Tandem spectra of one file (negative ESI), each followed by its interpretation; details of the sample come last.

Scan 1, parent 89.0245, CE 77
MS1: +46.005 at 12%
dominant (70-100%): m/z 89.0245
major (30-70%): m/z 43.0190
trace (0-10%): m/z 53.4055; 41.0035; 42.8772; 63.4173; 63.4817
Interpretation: Ion formula C3H5O3-; adduct and structure open. Estimated probability 1.00. Retention time: 7.8 min.
Assigned peaks: 89.0245 precursor; 43.0190 C2H3O- (loss of CH2O2); 41.0035 C2HO- (loss of CH4O2)

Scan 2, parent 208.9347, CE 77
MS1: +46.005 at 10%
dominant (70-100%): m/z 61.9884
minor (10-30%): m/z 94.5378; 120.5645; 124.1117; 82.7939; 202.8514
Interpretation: Reads as inorganic or metal-containing ion. This scan alone may not settle the call. Estimated probability 0.76. Retention time: 7.8 min.

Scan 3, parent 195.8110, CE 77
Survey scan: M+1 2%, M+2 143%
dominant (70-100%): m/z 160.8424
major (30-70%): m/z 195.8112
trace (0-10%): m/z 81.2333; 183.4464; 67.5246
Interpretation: Reads as inorganic or metal-containing ion. This scan alone may not settle the call. Estimated probability 0.78. Retention time: 7.8 min.

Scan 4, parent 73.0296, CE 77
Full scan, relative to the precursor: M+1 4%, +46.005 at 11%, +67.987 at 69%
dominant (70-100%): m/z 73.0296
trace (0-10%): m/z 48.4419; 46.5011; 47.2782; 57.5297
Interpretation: Ion formula C3H5O2-; adduct and structure open. This scan alone may not settle the call. Retention time: 7.8 min.

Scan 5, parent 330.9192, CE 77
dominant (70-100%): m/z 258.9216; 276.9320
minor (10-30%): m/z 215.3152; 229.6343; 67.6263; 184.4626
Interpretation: Reads as inorganic or metal-containing ion. Estimated probability 0.80. Retention time: 7.8 min.

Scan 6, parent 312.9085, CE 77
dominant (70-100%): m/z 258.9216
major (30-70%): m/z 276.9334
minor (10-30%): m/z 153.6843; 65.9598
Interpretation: Reads as inorganic or metal-containing ion. Estimated probability 0.80. Retention time: 7.8 min.

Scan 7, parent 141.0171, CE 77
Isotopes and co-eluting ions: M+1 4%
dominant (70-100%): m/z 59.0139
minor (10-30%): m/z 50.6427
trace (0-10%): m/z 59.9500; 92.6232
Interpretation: Best ion formula, uncertain: C4H6NaO4-. This ion alone may not settle the call. Estimated probability 0.87. Retention time: 7.8 min.
Assigned peaks: 59.0139 C2H3O2- (loss of C2H3NaO2)

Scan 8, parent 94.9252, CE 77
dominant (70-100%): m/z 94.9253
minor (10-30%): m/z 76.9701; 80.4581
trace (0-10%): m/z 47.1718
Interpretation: Reads as inorganic or metal-containing ion. This scan alone may not settle the call. Estimated probability 0.78. Retention time: 7.8 min.

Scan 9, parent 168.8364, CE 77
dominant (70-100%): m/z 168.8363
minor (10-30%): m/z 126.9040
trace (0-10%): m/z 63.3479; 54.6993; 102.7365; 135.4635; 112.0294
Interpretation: Reads as inorganic or metal-containing ion. This scan alone may not settle the call. Estimated probability 0.77. Retention time: 7.9 min.

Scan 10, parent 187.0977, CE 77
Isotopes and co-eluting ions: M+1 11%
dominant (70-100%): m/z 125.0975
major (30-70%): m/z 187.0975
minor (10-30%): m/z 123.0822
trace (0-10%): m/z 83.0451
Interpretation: Ion C9H15O4-, likely [M-H]- of C9H16O4; structure open. Estimated probability 0.89. Retention time: 7.9 min.
Assigned peaks: 187.0975 precursor; 125.0975 C8H13O- (loss of CH2O3); 123.0822 C8H11O- (loss of CH2O2 + H2O)

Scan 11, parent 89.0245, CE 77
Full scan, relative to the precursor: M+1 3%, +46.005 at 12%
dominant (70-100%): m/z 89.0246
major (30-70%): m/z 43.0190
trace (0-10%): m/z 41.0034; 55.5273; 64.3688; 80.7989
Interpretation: Ion formula C3H5O3-; adduct and structure open. Estimated probability 1.00. Retention time: 7.9 min.
Assigned peaks: 89.0246 precursor; 43.0190 C2H3O- (loss of CH2O2); 41.0034 C2HO- (loss of CH4O2)

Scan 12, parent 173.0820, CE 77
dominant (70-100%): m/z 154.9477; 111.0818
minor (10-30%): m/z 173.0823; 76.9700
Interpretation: Ion C8H13O4-, likely [M-H]- of C8H14O4; structure open. The spectrum may be mixed. Retention time: 7.9 min.

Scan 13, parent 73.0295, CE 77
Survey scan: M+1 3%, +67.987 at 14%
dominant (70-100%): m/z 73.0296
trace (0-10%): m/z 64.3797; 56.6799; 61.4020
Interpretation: Best ion formula, uncertain: C3H5O2-. This scan alone may not settle the call. Retention time: 7.9 min.

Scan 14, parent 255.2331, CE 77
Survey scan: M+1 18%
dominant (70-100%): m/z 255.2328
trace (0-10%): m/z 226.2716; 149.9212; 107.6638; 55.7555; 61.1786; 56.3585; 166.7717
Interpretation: Best ion formula, uncertain: C16H31O2-. This scan alone may not settle the call. Retention time: 7.9 min.

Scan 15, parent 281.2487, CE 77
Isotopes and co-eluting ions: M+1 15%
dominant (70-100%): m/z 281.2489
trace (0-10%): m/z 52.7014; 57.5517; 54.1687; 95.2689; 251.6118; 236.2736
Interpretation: Ion formula C18H33O2-; adduct and structure open. This scan alone may not settle the call. Retention time: 7.9 min.

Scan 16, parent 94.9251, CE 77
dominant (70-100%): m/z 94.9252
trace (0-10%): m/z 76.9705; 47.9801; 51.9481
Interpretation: Reads as inorganic or metal-containing ion. This scan alone may not settle the call. Estimated probability 0.78. Retention time: 7.9 min.

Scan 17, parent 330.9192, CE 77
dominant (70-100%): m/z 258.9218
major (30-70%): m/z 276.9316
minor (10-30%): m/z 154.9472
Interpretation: Reads as inorganic or metal-containing ion. Estimated probability 0.80. Retention time: 7.9 min.

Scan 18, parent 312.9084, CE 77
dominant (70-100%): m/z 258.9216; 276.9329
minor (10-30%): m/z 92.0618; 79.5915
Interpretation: Reads as inorganic or metal-containing ion. This scan alone may not settle the call. Estimated probability 0.78. Retention time: 7.9 min.

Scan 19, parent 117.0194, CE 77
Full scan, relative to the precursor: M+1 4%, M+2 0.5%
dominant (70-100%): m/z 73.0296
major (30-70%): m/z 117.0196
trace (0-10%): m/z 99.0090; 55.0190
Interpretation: [M-H]- of C4H6O4; a weak lead is Succinic acid, O=C(O)CCC(=O)O or something close to it. Estimated probability 0.62. Retention time: 7.9 min.
Structure candidates for C4H6O4 [M-H]-, most likely first: Succinic acid, O=C(O)CCC(=O)O 47%; not listed 53%
Assigned peaks: 117.0196 precursor; 99.0090 C4H3O3- (loss of H2O); 73.0296 C3H5O2- (loss of CO2)

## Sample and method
Organism: Escherichia coli
Instrument: Thermo Orbitrap Exploris 240
This injection: time: 0 h; strain: clinical isolate; dose: 4x MIC; material: bacterial cell pellet
Study: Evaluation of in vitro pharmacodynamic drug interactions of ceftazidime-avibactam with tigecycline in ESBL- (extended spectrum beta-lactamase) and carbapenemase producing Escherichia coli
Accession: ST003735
